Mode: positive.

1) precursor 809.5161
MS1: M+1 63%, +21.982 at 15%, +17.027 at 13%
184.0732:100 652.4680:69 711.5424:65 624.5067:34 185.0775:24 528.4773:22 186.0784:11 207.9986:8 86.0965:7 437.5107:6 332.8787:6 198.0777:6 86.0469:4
Probably PS 38:6, C44H74NO10P, as [M+H]+. The selected precursor is its M+1 isotope peak. Confidence 0.85. Eluted at 422 s. CE 22.5.

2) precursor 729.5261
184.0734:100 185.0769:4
Probably PC 32:3, C40H74NO8P, as [M+H]+. The selected precursor is its M+1 isotope peak. Confidence 0.77. Eluted at 413 s. CE 22.5.

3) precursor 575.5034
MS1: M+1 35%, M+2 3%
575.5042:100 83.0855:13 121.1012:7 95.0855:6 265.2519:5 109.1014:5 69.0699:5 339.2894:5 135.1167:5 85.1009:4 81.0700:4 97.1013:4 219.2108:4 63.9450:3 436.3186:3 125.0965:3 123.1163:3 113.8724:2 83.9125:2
Best ion formula, uncertain: C37H67O4+. Eluted at 420 s. CE 22.5.
Annotated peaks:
69.0699 C5H9+
81.0700 C6H9+
83.0855 C6H11+
85.1009 C6H13+
95.0855 C7H11+
97.1013 C7H13+
109.1014 C8H13+
121.1012 C9H13+
123.1163 C9H15+
125.0965 C8H13O+
135.1167 C10H15+
219.2108 C16H27+
265.2519 C18H33O+
339.2894 C21H39O3+
575.5042 precursor

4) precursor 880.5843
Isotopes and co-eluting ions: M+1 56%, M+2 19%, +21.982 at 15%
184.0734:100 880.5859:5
Best ion formula, uncertain: C52H83NO8P+. Confidence 0.82. Eluted at 407 s. CE 22.5.
Annotated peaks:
184.0734 C5H15NO4P+
880.5859 precursor

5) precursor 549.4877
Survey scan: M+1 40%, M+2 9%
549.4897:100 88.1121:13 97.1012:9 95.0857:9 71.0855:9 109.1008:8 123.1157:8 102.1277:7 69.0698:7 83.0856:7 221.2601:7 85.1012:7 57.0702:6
Best ion formula, uncertain: C35H65O4+. A better scan would help confirm this. Confidence 0.74. Eluted at 410 s. CE 22.5.
Annotated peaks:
57.0702 C4H9+
69.0698 C5H9+
71.0855 C5H11+
83.0856 C6H11+
85.1012 C6H13+
95.0857 C7H11+
97.1012 C7H13+
109.1008 C8H13+
549.4897 precursor

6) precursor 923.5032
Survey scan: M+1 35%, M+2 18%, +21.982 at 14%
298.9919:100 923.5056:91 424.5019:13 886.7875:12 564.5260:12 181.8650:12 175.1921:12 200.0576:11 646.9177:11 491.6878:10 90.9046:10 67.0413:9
Probably PI 38:5, C47H81O13P, as [M+K]+. Another ion of the same compound would help confirm this. Confidence 0.78. Eluted at 418 s. CE 22.5.
Annotated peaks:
298.9919 C6H13KO9P+
564.5260 C40H68O+•
923.5056 precursor

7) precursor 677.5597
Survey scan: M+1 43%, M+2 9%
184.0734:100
Probably SM 32:0;O2, C37H77N2O6P, as [M+H]+. Confidence 0.88. Eluted at 412 s. CE 22.5.
Annotated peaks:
184.0734 C5H15NO4P+

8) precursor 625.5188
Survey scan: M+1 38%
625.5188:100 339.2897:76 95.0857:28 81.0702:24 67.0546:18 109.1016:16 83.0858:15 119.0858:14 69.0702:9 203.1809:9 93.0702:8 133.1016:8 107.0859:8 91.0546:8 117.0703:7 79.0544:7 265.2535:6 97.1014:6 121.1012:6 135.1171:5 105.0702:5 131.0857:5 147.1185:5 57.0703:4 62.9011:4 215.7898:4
Ion C41H69O4+, likely [M+H-H2O]+ of C41H70O5; structure open. Confidence 0.74. Eluted at 416 s. CE 22.5.
Annotated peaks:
57.0703 C4H9+
67.0546 C5H7+
69.0702 C5H9+
79.0544 C6H7+
81.0702 C6H9+
83.0858 C6H11+
91.0546 C7H7+
93.0702 C7H9+
95.0857 C7H11+
97.1014 C7H13+
105.0702 C8H9+
107.0859 C8H11+
109.1016 C8H13+
117.0703 C9H9+
119.0858 C9H11+
121.1012 C9H13+
131.0857 C10H11+
133.1016 C10H13+
135.1171 C10H15+
265.2535 C18H33O+
339.2897 C21H39O3+
625.5188 precursor

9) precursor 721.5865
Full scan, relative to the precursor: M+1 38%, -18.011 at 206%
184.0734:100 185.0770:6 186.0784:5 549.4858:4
Ion C39H82N2O7P+, likely [M+H]+ of C39H81N2O7P; structure open. Confidence 0.74. Eluted at 424 s. CE 22.5.
Annotated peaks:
184.0734 C5H15NO4P+

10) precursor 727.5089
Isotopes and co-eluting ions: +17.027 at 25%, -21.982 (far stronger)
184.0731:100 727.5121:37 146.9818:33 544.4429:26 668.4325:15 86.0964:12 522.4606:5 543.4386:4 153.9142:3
Composition C38H74NNaO8P+; not identified further. Likely class: Glycerophospholipids. The selected precursor is its M+1 isotope peak. Confidence 0.96. Eluted at 415 s. CE 22.5.

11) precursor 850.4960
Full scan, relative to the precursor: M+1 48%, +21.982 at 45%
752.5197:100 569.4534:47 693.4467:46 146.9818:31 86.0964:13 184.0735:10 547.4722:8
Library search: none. Formula: undetermined. Neutral losses: H3PO4 to 752.5197. Small ions: 86.0964 C5H12N+. Eluted at 414 s. CE 22.5.

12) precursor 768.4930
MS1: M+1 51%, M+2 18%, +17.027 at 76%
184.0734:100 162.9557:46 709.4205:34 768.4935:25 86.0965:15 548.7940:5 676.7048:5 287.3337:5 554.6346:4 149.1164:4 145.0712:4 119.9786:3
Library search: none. Formula: undetermined. Neutral losses: C3H9N to 709.4205. Small ions: 86.0965 C5H12N+. Eluted at 414 s. CE 22.5.

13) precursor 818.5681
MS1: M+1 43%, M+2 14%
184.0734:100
Best ion formula, uncertain: C47H81NO8P+. Confidence 0.82. Eluted at 428 s. CE 22.5.
Annotated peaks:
184.0734 C5H15NO4P+

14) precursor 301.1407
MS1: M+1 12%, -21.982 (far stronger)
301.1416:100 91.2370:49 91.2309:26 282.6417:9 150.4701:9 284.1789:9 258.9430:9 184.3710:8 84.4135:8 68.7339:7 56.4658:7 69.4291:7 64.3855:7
Composition C16H22NaO4+; not identified further. Another ion of the same compound would help confirm this. Eluted at 415 s. CE 22.5.

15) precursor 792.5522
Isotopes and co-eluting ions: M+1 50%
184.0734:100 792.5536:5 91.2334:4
Best ion formula, uncertain: C45H79NO8P+. Eluted at 424 s. CE 22.5.
Annotated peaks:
184.0734 C5H15NO4P+
792.5536 precursor

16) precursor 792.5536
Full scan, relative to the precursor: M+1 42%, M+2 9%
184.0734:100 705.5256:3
Best ion formula, uncertain: C45H79NO8P+. Likely class: Glycerophospholipids. Confidence 0.88. Eluted at 406 s. CE 22.5.
Annotated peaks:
184.0734 C5H15NO4P+

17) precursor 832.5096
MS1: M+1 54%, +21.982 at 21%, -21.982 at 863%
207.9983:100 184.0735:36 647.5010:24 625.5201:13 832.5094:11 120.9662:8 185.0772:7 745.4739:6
Best ion formula, uncertain: C44H76NNaO10P+. Likely class: Glycerophospholipids. Confidence 0.64. Eluted at 428 s. CE 22.5.
Annotated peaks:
207.9983 C3H8NNaO6P+
832.5094 precursor

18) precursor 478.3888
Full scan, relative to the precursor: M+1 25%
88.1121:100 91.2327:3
Composition C29H52NO4+; not identified further. Confidence 0.97. Eluted at 415 s. CE 22.5.
Annotated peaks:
88.1121 C5H14N+

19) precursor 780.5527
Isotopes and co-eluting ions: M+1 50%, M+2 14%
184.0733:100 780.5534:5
Probably PC 36:5, C44H78NO8P, as [M+H]+. Confidence 0.84. Eluted at 419 s. CE 22.5.
Annotated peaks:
184.0733 C5H15NO4P+
780.5534 precursor

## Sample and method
Source: Homo sapiens
Mass spectrometer: Thermo Q Exactive Orbitrap
Run details: strain: HepG2; treatment: untreated control; material: HepG2 cells; time: 24 h; method: Reversed phase; Acquity CSH C18 (100 x 2.1mm, 1.7um)
Project: Monophasic lipidomics extraction in cancer cell line
